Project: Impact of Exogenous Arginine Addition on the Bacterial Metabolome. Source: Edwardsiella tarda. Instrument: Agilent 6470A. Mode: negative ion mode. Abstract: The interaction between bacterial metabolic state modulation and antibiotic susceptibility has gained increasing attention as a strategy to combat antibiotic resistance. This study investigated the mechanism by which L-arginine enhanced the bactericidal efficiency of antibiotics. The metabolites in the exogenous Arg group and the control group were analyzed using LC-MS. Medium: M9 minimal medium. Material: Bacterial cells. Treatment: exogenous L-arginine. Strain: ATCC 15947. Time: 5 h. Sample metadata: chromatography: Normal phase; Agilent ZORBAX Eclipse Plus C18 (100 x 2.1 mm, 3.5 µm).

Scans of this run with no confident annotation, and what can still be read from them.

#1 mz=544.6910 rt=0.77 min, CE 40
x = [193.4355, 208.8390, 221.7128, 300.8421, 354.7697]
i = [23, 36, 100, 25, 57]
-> Reads as inorganic or metal-containing ion. This scan alone may not settle the call.

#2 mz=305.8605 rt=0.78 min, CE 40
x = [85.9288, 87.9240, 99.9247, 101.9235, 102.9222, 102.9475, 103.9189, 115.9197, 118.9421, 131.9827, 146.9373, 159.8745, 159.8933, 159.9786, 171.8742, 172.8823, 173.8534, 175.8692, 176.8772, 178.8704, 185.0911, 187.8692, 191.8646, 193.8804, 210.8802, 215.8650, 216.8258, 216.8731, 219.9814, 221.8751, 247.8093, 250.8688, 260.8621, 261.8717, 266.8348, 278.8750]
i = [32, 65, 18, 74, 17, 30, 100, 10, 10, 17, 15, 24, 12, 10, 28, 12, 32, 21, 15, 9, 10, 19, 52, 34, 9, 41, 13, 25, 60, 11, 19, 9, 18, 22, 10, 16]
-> Reads as inorganic or metal-containing ion.

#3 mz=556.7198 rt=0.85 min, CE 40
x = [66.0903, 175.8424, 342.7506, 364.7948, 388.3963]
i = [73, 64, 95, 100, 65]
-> Reads as inorganic or metal-containing ion.

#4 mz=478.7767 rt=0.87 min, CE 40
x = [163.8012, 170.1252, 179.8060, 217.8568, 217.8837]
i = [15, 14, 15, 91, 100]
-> Reads as inorganic or metal-containing ion.

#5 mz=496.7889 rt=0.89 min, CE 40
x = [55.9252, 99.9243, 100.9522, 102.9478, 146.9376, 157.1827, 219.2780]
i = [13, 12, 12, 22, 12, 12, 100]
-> Reads as inorganic or metal-containing ion. This scan alone may not settle the call.

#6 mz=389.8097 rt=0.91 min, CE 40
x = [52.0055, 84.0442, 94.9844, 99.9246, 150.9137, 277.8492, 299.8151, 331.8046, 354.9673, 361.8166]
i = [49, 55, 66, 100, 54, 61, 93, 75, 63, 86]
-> Reads as inorganic or metal-containing ion.

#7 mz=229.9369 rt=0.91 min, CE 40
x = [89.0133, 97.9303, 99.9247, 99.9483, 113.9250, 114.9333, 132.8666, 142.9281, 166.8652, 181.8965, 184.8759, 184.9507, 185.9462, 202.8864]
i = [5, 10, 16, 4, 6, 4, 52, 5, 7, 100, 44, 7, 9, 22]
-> Reads as inorganic or metal-containing ion. The spectrum may be mixed.

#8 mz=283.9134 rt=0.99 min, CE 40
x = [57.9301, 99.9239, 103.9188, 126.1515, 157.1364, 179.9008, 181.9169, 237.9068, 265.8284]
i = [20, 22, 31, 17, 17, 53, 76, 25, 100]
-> Reads as inorganic or metal-containing ion.

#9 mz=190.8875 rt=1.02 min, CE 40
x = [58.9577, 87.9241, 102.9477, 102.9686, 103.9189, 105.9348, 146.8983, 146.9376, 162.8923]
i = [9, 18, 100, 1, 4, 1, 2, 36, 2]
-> Reads as inorganic or metal-containing ion. The spectrum may be mixed.

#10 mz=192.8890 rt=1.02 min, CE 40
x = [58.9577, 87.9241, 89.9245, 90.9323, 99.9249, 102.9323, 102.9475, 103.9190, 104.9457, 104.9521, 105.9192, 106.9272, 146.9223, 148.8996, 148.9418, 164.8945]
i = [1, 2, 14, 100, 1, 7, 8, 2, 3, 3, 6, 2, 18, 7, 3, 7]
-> Reads as inorganic or metal-containing ion. The spectrum may be mixed.

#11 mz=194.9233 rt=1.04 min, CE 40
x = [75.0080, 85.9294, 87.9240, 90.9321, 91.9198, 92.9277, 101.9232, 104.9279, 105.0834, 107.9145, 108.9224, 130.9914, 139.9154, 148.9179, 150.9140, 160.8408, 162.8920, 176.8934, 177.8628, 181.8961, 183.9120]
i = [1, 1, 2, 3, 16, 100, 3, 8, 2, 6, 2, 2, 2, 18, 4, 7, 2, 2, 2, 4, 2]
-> Reads as inorganic or metal-containing ion.

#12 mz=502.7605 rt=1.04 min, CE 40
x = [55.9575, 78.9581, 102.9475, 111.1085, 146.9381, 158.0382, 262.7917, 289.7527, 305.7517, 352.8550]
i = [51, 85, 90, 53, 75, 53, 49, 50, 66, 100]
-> Reads as inorganic or metal-containing ion. The spectrum may be mixed.

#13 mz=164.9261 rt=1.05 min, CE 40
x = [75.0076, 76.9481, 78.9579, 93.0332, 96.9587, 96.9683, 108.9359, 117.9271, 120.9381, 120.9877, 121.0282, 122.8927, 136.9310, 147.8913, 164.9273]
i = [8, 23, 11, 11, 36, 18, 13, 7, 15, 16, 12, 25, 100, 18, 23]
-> Reads as inorganic or metal-containing ion. The spectrum may be mixed.

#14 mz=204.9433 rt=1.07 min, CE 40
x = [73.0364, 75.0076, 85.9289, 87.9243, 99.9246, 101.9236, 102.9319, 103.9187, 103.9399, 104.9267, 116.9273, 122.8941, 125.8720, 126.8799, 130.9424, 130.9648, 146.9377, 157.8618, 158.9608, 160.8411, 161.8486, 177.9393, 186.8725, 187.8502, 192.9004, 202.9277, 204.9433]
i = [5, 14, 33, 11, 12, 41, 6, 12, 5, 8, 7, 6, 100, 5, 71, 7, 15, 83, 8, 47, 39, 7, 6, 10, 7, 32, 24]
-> Reads as inorganic or metal-containing ion. The spectrum may be mixed.

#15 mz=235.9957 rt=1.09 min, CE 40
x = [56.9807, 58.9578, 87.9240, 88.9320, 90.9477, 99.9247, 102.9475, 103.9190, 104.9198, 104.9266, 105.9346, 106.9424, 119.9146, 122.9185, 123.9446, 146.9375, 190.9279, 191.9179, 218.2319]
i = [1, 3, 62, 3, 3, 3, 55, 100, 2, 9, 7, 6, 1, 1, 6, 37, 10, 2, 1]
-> Reads as inorganic or metal-containing ion. The spectrum may be mixed.
